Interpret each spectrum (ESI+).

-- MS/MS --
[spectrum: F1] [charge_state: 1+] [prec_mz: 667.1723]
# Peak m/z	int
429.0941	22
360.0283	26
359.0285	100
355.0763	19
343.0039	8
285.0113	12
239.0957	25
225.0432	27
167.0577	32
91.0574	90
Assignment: Reads as siloxane background ion. Retention 0.5 min.

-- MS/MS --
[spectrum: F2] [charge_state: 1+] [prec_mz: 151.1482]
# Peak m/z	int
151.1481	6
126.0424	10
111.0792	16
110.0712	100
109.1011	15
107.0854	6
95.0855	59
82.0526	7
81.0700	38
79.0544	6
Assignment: The ion is C11H19+. Some main peaks are unassigned, so the spectrum may be mixed. Retention 0.5 min.

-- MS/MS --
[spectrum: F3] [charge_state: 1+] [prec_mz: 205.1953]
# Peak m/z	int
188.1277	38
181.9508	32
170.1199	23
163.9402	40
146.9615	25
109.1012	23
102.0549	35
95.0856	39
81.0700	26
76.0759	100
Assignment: Low-mass fragments fit 109.1012 C8H13+, 95.0856 C7H11+, 81.0700 C6H9+. Retention 0.7 min.

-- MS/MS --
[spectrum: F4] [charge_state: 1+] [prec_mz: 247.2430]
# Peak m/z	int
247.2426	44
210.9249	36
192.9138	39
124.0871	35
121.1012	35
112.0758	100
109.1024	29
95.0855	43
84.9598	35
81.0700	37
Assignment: Ion formula probably C18H31+. This ion alone may not settle the call. Some main peaks are unassigned, so the spectrum may be mixed. Retention 0.7 min.

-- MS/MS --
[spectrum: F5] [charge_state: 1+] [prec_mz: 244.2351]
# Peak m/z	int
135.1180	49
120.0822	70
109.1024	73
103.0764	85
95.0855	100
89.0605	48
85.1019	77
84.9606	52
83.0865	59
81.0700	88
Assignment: Unassigned. Retention 0.9 min.

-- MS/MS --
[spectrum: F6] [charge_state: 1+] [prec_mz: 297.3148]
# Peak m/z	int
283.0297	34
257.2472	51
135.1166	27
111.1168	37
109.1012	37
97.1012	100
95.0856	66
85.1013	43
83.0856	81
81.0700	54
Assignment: Ion formula probably C20H41O+. Retention 1.0 min.
Fragment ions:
  111.1168 = C8H15+ (C12H26O lost)
  109.1012 = C8H13+ (C12H28O lost)
  97.1012 = C7H13+
  95.0856 = C7H11+
  85.1013 = C6H13+
  83.0856 = C6H11+
  81.0700 = C6H9+

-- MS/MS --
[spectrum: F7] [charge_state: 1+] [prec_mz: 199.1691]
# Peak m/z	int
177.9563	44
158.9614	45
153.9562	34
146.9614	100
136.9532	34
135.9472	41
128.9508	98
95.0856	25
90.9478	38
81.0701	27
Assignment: Ion formula probably C12H23O2+. Some main peaks are unassigned, so the spectrum may be mixed. Retention 1.6 min.

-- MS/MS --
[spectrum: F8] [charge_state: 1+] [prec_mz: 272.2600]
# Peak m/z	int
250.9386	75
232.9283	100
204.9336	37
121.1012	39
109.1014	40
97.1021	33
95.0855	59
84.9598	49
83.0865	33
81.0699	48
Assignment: Low-mass fragments fit 97.1021 C7H13+. Retention 1.7 min.

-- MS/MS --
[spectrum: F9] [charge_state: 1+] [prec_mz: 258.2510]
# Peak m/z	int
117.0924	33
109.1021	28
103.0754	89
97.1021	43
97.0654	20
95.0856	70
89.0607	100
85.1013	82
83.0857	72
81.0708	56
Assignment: Ion formula probably C16H33O2+. What was isolated is the M+1 isotope of that ion. Retention 1.8 min.

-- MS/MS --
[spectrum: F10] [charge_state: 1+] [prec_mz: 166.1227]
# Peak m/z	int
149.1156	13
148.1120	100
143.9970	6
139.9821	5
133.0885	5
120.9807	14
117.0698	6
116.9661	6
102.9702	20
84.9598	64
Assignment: The ion is C10H16NO+. Retention 2.0 min.

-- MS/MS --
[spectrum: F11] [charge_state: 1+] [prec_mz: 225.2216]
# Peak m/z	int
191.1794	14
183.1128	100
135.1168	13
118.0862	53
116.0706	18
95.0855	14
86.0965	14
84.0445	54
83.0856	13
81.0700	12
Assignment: Low-mass fragments fit 95.0855 C7H11+, 83.0856 C6H11+, 81.0700 C6H9+. Retention 2.0 min.

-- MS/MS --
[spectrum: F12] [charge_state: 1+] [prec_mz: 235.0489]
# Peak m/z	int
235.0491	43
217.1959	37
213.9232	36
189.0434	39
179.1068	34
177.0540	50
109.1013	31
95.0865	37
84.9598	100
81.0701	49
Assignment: Precursor loses CH2O2 to 189.0434. Low-mass fragments fit 81.0701 C6H9+. Retention 2.5 min.

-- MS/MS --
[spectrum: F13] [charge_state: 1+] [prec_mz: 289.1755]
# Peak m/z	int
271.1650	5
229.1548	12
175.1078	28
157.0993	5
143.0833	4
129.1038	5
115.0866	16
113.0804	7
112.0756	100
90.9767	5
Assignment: Ion C13H25N2O5+, likely [M+H]+ of C13H24N2O5; structure open. Retention 2.8 min.
Fragment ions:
  271.1650 = C13H23N2O4+ (H2O lost)
  229.1548 = C11H21N2O3+ (C2H4O2 lost)
  175.1078 = C7H15N2O3+ (C6H10O2 lost)
  115.0866 = C5H11N2O+ (C8H14O4 lost)
  112.0756 = C6H10NO+ (C7H15NO4 lost)

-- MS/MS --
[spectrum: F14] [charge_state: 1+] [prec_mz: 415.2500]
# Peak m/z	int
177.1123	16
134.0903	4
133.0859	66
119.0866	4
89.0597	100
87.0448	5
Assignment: Low-mass fragments fit 89.0597 C4H9O2+, 87.0448 C4H7O2+. Often a marker: 89.0597 (polyethylene glycol unit); isomers are possible. Candidate ion formulas, none certain: C25H35O5+, score 0.15; C22H39O5S+, score 0.11. Retention 2.8 min.

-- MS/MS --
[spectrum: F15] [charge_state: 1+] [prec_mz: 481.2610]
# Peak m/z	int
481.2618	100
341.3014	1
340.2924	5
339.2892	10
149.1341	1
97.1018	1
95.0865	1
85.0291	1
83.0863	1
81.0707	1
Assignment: The ion is C20H42NaO11+. This ion alone may not settle the call. Retention 2.9 min.

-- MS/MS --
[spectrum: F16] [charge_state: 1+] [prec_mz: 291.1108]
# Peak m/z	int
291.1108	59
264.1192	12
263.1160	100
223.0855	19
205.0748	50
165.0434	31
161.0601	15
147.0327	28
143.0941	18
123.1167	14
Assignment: Probably not a sample metabolite as such: calcium adduct ion, CaC11H23O6+. Retention 3.1 min.

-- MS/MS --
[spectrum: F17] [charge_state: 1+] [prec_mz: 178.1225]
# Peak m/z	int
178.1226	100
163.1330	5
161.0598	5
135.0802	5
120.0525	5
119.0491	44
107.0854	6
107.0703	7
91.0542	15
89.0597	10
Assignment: The ion is C11H16NO+. A better scan would help confirm this. Retention 3.2 min.
Fragment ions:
  178.1226 = precursor
  135.0802 = C9H11O+ (C2H5N lost)
  119.0491 = C8H7O+ (C3H9N lost)
  107.0854 = C8H11+ (C3H5NO lost)
  91.0542 = C7H7+ (C4H9NO lost)

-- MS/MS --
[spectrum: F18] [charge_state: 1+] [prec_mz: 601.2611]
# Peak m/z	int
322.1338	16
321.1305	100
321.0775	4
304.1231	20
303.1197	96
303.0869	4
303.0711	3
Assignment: Ion C30H42NaO11+, likely [M+Na]+ of C30H42O11; structure open. Retention 3.4 min.
Possible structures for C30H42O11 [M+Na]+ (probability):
  Divirensol C, CC(C)C1CCC(O)(COC(=O)C(=CC2C(C(C)C)CCC3(O)COC(=O)C23)CO)C2C(=O)OCC(C(=O)O)=CC12: 0.08
  Divirensol A, CC(C)C1CCC2=C(C(=O)OC2)C1C=C(CO)C(=O)OCC1(O)CCC(C(C)C)C(C=C(CO)C(=O)O)C1C(=O)O: 0.03
  none of these: 0.89
Fragment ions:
  321.1305 = C15H22NaO6+
  303.1197 = C15H20NaO5+
  303.0869 = C16H15O6+

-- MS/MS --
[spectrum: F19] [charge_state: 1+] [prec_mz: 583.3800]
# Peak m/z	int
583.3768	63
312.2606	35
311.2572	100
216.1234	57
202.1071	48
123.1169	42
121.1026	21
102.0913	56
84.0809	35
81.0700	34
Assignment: Low-mass fragments fit 84.0809 C5H10N+, 81.0700 C6H9+. Often a marker: 84.0809 (lysine or pipecolate immonium); isomers are possible. Retention 3.6 min.

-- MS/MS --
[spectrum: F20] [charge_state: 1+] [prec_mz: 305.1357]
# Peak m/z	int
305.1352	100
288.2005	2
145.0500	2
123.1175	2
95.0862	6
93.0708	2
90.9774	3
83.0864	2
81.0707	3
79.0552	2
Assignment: Ion formula probably C15H22NaO5+. Retention 3.6 min.
Fragment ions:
  305.1352 = precursor
  145.0500 = C6H9O4+ (C9H13NaO lost)
  95.0862 = C7H11+
  93.0708 = C7H9+
  83.0864 = C6H11+
  81.0707 = C6H9+
  79.0552 = C6H7+

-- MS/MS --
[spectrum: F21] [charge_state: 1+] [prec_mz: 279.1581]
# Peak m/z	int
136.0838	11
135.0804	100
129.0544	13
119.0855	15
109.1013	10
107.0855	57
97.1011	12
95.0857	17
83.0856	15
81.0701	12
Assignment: Ion C16H23O4+, likely [M+H]+ of C16H22O4; structure open. Retention 3.6 min.
Fragment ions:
  135.0804 = C9H11O+ (C7H12O3 lost)
  129.0544 = C6H9O3+ (C10H14O lost)
  119.0855 = C9H11+ (C7H12O4 lost)
  109.1013 = C8H13+ (C8H10O4 lost)
  107.0855 = C8H11+ (C8H12O4 lost)
  97.1011 = C7H13+ (C9H10O4 lost)
  95.0857 = C7H11+ (C9H12O4 lost)
  83.0856 = C6H11+ (C10H12O4 lost)
  81.0701 = C6H9+ (C10H14O4 lost)

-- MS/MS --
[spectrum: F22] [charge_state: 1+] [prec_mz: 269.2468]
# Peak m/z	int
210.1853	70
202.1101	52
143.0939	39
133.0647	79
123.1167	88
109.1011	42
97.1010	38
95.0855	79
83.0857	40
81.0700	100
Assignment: Low-mass fragments fit 109.1011 C8H13+, 97.1010 C7H13+, 95.0855 C7H11+, 83.0857 C6H11+, 81.0700 C6H9+. Retention 3.7 min.

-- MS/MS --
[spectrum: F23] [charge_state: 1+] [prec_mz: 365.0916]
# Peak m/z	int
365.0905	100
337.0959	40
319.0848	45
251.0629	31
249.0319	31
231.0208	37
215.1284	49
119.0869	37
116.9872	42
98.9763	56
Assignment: Precursor loses CO to 337.0959. Retention 3.8 min.

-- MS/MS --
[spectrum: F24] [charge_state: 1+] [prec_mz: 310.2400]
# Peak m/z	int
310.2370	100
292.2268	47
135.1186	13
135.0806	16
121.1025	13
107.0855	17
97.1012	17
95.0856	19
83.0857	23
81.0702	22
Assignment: Low-mass fragments fit 107.0855 C8H11+, 97.1012 C7H13+, 95.0856 C7H11+, 83.0857 C6H11+, 81.0702 C6H9+. Retention 3.9 min.

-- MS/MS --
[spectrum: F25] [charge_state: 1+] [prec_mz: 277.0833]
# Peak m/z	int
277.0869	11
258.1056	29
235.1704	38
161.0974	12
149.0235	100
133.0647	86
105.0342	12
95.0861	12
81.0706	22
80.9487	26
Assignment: Ion C13H18KO4+, likely [M+K]+ of C13H18O4; structure open. Likely class: Benzene and substituted derivatives. This ion alone may not settle the call. Retention 4.2 min.
Fragment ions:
  277.0869 = precursor
  149.0235 = C8H5O3+ (C5H13KO lost)
  133.0647 = C9H9O+ (C4H9KO3 lost)
  105.0342 = C7H5O+ (C6H13KO3 lost)
  95.0861 = C7H11+ (C6H7KO4 lost)
  81.0706 = C6H9+ (C7H9KO4 lost)

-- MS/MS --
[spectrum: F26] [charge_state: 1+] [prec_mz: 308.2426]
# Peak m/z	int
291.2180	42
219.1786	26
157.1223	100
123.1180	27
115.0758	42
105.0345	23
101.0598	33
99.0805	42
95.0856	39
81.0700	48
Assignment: Ion formula probably C15H34NO5+. Retention 4.2 min.
Fragment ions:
  291.2180 = C15H31O5+ (NH3 lost)
  157.1223 = C9H17O2+ (C6H17NO3 lost)
  115.0758 = C6H11O2+ (C9H23NO3 lost)
  101.0598 = C5H9O2+
  99.0805 = C6H11O+
  95.0856 = C7H11+
  81.0700 = C6H9+

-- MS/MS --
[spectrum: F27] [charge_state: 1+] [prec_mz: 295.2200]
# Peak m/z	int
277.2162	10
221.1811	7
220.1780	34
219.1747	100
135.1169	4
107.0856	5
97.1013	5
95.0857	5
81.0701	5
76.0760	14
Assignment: Low-mass fragments fit 95.0857 C7H11+, 81.0701 C6H9+, 76.0760 C3H10NO+. Retention 4.3 min.

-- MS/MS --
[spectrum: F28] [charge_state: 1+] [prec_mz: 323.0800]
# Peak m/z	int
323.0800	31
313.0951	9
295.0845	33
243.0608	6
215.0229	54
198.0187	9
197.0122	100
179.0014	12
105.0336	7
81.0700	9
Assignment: Reads as metal adduct ion. Retention 4.3 min.

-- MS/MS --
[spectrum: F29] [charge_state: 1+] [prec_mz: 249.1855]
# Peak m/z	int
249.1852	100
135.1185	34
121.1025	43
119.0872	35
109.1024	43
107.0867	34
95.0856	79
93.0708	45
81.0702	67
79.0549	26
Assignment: Ion formula probably C16H25O2+. This ion alone may not settle the call. Retention 4.4 min.

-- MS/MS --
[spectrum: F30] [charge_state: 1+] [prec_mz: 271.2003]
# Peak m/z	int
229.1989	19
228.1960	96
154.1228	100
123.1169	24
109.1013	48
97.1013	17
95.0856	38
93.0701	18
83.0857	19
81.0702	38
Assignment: Low-mass fragments fit 154.1228 C9H16NO+, 109.1013 C8H13+, 97.1013 C7H13+, 95.0856 C7H11+, 93.0701 C7H9+, 83.0857 C6H11+, 81.0702 C6H9+. Candidate ion formulas, none certain: C14H27N2O3+, score 0.13. Retention 4.5 min.

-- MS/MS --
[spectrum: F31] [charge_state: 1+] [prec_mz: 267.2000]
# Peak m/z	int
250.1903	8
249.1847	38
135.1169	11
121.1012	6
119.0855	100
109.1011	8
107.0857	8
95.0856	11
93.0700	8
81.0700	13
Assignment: Unknown. Retention 4.5 min.

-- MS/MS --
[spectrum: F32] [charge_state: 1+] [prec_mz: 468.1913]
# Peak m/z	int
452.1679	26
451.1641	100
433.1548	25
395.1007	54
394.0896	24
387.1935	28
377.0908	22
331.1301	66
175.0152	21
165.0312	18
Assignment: Precursor loses NH3 to 451.1641, H2O + NH3 to 433.1548. Candidate ion formulas, none certain: C21H31N3O7P+, score 0.18. Retention 4.6 min.

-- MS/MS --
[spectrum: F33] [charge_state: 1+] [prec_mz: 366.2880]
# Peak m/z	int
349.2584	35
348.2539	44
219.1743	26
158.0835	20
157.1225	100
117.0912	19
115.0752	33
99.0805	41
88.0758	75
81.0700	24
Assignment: Low-mass fragments fit 157.1225 C9H17O2+, 117.0912 C6H13O2+, 88.0758 C4H10NO+, 81.0700 C6H9+. Retention 4.6 min.

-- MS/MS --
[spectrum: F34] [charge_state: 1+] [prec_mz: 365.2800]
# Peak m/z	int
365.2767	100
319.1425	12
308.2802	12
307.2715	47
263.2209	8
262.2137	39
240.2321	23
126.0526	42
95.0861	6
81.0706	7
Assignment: [M+Na]+ of C19H38N2O3; probably Lauramidopropyl betaine, CCCCCCCCCCCC(=O)NCCC[N+](C)(C)CC(=O)[O-] or a near isomer. Likely class: Carboxylic acids and derivatives. Retention 4.7 min.
Possible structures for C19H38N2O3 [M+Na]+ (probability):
  Lauramidopropyl betaine, CCCCCCCCCCCC(=O)NCCC[N+](C)(C)CC(=O)[O-]: 0.89
  none of these: 0.11
Fragment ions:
  365.2767 = precursor
  307.2715 = C17H36N2NaO+ (C2H2O2 lost)
  262.2137 = C15H29NNaO+ (C4H9NO2 lost)
  240.2321 = C15H30NO+ (C4H8NNaO2 lost)
  126.0526 = C4H9NNaO2+
  95.0861 = C7H11+
  81.0706 = C6H9+

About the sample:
Organisms in the study include: Homo sapiens, Propionibacterium acnes
Mass spectrometer: Q Exactive
Preparation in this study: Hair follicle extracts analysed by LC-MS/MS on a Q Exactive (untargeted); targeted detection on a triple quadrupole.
Sample metadata: material: hair follicle extract
Title: hair follicles propimycin detection
